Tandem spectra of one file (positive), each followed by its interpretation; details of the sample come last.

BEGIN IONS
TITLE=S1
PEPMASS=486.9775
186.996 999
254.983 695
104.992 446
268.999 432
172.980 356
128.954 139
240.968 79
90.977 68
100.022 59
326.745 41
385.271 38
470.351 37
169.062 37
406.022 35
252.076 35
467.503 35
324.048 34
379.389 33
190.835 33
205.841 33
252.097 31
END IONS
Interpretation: Probably not a sample metabolite as such: salt cluster ion, C10H12O10F3Na6+. Eluted at 2.6 min.

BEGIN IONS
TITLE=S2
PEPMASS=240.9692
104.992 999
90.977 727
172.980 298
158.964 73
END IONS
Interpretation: Probably not a sample metabolite as such: salt cluster ion, C4H5O6Na4+. Eluted at 2.6 min.

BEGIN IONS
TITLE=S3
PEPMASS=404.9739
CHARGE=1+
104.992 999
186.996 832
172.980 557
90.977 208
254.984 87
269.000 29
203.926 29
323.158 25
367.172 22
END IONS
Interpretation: Probably not a sample metabolite as such: salt cluster ion, C8H9O8F3Na5+. Eluted at 2.7 min.

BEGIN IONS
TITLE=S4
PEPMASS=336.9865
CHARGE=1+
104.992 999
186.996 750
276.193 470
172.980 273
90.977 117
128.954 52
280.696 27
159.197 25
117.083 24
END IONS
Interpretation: Reads as inorganic or metal-containing ion. This scan alone may not settle the call. Eluted at 2.7 min.

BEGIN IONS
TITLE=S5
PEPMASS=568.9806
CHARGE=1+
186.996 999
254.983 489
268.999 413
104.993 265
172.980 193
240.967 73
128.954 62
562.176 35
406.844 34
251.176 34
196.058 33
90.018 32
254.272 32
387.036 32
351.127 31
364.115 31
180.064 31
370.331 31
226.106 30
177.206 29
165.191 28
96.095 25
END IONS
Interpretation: Probably not a sample metabolite as such: salt cluster ion, C12H15O12F3Na7+. Eluted at 2.7 min.

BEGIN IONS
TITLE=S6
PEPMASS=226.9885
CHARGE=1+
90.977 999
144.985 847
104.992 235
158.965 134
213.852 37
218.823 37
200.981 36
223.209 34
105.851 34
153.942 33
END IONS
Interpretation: Reads as inorganic or metal-containing ion. Eluted at 2.7 min.

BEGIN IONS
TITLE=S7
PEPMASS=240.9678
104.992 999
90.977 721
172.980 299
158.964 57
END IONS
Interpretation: Probably not a sample metabolite as such: salt cluster ion, C4H5O6Na4+. Eluted at 2.8 min.

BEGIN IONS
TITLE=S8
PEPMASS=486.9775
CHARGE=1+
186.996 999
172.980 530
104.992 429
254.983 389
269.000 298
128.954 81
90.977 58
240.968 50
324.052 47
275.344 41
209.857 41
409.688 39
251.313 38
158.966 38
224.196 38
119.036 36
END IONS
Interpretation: Probably not a sample metabolite as such: salt cluster ion, C10H12O10F3Na6+. Eluted at 2.8 min.

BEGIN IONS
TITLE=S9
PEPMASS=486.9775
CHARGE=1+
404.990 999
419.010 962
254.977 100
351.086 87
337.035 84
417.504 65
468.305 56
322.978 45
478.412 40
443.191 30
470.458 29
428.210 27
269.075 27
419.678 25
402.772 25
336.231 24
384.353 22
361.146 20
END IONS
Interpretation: Probably not a sample metabolite as such: salt cluster ion, C10H12O10F3Na6+. This scan alone may not settle the call. Eluted at 2.8 min.

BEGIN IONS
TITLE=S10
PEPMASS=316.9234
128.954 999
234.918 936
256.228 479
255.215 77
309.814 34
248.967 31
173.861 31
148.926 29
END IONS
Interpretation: Reads as inorganic or metal-containing ion. Eluted at 2.9 min.

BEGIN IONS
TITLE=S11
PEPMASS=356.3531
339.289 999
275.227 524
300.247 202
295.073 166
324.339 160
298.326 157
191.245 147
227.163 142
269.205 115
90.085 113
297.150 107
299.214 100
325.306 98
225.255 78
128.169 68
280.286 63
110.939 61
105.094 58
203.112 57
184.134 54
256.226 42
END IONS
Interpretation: Ion formula probably C22H46NO2+. This scan alone may not settle the call. Some main peaks are unassigned, so the spectrum may be mixed. Eluted at 2.9 min.

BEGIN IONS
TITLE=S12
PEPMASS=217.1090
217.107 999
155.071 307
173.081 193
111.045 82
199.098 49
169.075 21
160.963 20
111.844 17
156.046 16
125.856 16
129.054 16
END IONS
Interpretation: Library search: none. Formula: undetermined. Mass differences fit H2O to 199.098. Low-mass fragments fit 155.071 C8H11O3+, 111.045 C6H7O2+. Eluted at 2.9 min.

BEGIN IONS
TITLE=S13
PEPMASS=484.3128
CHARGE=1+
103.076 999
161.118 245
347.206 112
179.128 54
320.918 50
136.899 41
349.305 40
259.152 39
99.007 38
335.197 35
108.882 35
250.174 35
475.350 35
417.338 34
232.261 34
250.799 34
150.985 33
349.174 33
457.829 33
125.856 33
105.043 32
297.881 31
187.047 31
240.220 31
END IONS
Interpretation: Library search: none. Formula: undetermined. Low-mass fragments fit 161.118 C8H17O3+, 103.076 C5H11O2+. Eluted at 3.0 min.

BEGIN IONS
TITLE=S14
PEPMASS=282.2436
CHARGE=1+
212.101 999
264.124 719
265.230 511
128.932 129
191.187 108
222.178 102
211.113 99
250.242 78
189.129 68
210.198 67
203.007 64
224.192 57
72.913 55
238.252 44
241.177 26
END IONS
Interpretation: Ion formula probably C17H32NO2+. This scan alone may not settle the call. Some main peaks are unassigned, so the spectrum may be mixed. Eluted at 3.1 min.

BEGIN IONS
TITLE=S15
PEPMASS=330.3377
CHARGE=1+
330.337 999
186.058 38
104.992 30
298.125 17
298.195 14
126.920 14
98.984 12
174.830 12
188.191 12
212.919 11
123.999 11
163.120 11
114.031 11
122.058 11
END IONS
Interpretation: Ion formula probably C20H44NO2+. This scan alone may not settle the call. Eluted at 3.2 min.

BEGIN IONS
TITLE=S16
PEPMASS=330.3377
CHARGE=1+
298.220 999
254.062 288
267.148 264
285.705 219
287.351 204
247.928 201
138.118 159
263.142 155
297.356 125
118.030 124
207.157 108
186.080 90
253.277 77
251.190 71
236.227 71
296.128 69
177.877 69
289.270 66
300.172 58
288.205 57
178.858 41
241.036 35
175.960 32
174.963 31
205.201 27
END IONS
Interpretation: Ion formula probably C20H44NO2+. This scan alone may not settle the call. Some main peaks are unassigned, so the spectrum may be mixed. Eluted at 3.2 min.

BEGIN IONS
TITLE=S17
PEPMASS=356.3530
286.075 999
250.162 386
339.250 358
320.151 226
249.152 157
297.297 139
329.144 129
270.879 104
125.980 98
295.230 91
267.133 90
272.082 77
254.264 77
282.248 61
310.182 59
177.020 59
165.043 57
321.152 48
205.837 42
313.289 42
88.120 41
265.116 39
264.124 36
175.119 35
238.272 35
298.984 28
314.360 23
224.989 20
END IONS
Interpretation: Ion formula probably C22H46NO2+. Some main peaks are unassigned, so the spectrum may be mixed. Eluted at 3.2 min.

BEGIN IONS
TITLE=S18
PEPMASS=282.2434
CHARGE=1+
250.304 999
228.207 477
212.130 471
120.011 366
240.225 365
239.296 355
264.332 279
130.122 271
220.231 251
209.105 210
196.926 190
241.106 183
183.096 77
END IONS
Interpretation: Ion formula probably C17H32NO2+. This scan alone may not settle the call. Some main peaks are unassigned, so the spectrum may be mixed. Eluted at 3.3 min.

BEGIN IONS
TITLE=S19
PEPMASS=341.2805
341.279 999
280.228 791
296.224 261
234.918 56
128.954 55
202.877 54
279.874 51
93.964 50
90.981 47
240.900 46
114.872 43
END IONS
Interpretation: Ion formula probably C19H37N2O3+. This scan alone may not settle the call. Eluted at 3.3 min.
Annotated peaks: 341.279 C19H37N2O3+ precursor | 280.228 C17H30NO2+ loss of C2H7NO

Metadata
Species: Homo sapiens
Instrument: LTQ Orbitrap Velos
Time: 48 h
Material: cells
Strain: HEK293T
Study: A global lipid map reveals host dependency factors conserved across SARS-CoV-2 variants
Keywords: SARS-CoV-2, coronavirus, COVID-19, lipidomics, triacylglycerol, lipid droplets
